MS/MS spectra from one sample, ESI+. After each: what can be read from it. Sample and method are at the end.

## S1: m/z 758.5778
260.238,999 C18H30N+
560.505,848 C36H66NO3+
561.512,704 C33H69O6+
755.552,685
722.561,654
723.559,496
175.131,352 C9H19O3+
756.575,339
445.236,324
542.494,292
243.213,270
755.607,270
579.516,232 C40H67O2+
756.477,229
724.550,220
577.504,207 C33H69O7+
578.513,179 C36H68NO4+
233.169,176
-> Likely the lipid HexCer 36:2;O4 (C42H79NO10, [M+H]+). Retention 345 s.

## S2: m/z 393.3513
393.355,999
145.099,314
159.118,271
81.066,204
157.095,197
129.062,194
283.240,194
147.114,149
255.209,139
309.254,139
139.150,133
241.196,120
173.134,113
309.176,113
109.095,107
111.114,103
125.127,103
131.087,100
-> Unknown. Retention 346 s.

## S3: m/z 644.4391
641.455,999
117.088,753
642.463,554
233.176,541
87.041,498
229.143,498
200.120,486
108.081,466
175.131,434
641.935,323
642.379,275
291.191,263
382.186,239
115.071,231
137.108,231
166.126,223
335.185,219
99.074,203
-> Fragments with one fitting formula: 137.108 C8H13N2+, 108.081 C7H10N+. Retention 346 s.

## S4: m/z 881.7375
441.372,999 C30H49O2+
442.378,402
878.557,93
879.054,72
879.557,69
443.380,47
878.623,36
175.127,29
879.624,26
365.140,17
878.495,17
880.055,16
401.348,16
877.665,16
877.612,15
117.090,14
877.584,13
269.221,12
-> Ion formula probably C60H97O4+. Retention 348 s.

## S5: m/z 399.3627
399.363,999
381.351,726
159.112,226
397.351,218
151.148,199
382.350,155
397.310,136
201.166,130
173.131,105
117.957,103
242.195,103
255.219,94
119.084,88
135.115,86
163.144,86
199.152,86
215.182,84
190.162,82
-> Ion formula C28H47O+; adduct and structure open. Retention 350 s.

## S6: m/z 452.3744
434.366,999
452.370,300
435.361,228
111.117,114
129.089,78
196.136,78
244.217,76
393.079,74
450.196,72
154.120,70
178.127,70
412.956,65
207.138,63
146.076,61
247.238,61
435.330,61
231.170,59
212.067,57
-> Ion formula probably C27H50NO4+. A better scan would help confirm this. Retention 351 s.

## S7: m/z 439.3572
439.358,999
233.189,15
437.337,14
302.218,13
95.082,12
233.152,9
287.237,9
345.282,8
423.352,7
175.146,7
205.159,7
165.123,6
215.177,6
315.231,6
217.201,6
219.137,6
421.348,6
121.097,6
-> Ion formula probably C30H47O2+. Retention 352 s.

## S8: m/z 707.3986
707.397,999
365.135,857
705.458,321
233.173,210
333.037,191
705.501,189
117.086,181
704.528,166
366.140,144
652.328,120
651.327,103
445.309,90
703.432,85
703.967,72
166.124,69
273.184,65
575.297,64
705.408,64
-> Unassigned. Retention 352 s.

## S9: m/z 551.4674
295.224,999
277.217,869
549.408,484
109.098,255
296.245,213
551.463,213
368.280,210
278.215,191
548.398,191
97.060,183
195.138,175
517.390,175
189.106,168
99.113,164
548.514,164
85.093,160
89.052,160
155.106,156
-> Ion formula probably C34H63O5+. Retention 353 s.

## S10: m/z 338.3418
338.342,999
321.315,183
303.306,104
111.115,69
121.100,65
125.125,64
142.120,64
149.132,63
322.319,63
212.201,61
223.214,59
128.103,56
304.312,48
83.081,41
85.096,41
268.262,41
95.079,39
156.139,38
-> C22H44NO+; most likely C22H43NO as [M+H]+. No structure assigned. Retention 357 s.

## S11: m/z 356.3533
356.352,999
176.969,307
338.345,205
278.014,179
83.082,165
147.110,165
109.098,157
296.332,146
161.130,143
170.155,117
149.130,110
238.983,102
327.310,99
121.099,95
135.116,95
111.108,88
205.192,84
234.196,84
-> Ion formula probably C22H46NO2+. Retention 358 s.

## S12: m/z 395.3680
395.369,999 C29H47+ (precursor)
159.115,117 C12H15+
145.099,113
133.098,70
147.115,50 C11H15+
173.132,46 C13H17+
81.065,37
275.275,32 C20H35+
199.149,31 C15H19+
255.212,30 C19H27+
131.082,28
213.164,27 C16H21+
161.130,26 C12H17+
157.099,26 C12H13+
111.113,25
85.097,24
187.146,21 C14H19+
241.195,21 C18H25+
-> Ion formula probably C29H47+. Retention 360 s.
Ranked candidates: Ikshusterol, CCC(CCC(C)C1CCC2C3C(O)C=C4CC(O)CCC4(C)C3CCC12C)C(C)C as [M+H-2H2O]+ 0.19; Stigmast-4-ene-3,6-diol, CCC(CCC(C)C1CCC2C3CC(O)C4=CC(O)CCC4(C)C3CCC12C)C(C)C as [M+H-2H2O]+ 0.04; CCC(CCC(C)C1CCC2C3C=CC4=CC=CCC4(C)C3CCC12C)C(C)C as [M+H]+ 0.04; none of these 0.73

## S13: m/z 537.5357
282.280,999 C18H36NO+
537.537,865 C34H69N2O2+ (precursor)
299.305,500 C18H39N2O+
283.283,291
281.298,204
535.396,78
300.310,72
284.286,54
534.365,51
535.360,45
311.309,42
519.539,33
365.978,32
301.316,31
310.312,31
167.147,27
249.242,27
239.247,26
-> [M+H]+ of C34H68N2O2; a weak lead is N-[2-(hexadecanoylamino)ethyl]hexadecanamide, CCCCCCCCCCCCCCCC(=O)NCCNC(=O)CCCCCCCCCCCCCCC or something close to it. A better scan would help confirm this. Retention 360 s.
Ranked candidates for C34H68N2O2 [M+H]+: N-[2-(hexadecanoylamino)ethyl]hexadecanamide, CCCCCCCCCCCCCCCC(=O)NCCNC(=O)CCCCCCCCCCCCCCC 0.63; none of these 0.37

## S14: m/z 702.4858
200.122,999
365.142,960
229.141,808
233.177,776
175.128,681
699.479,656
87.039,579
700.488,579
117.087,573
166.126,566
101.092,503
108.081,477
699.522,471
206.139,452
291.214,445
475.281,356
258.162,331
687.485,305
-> Fragments with one fitting formula: 108.081 C7H10N+. Retention 360 s.

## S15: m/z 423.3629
423.363,999 C30H47O+ (precursor)
327.269,438 C23H35O+ (C7H12 lost)
219.175,266 C15H23O+
339.267,203 C24H35O+ (C6H12 lost)
217.195,173 C16H25+
121.098,155
205.197,144
328.271,135
109.098,127
191.180,125 C14H23+
135.115,123 C10H15+
147.115,122 C11H15+
201.162,114 C15H21+
231.210,99 C17H27+
313.251,94 C22H33O+
175.145,92
259.245,92
203.182,89
-> C30H47O+; most likely C30H46O as [M+H]+. No structure assigned. Retention 361 s.

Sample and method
Species: Homo sapiens
Mass spectrometer: maXis
Material: skin
Clinical group: healthy
Title: DrugMetabolism
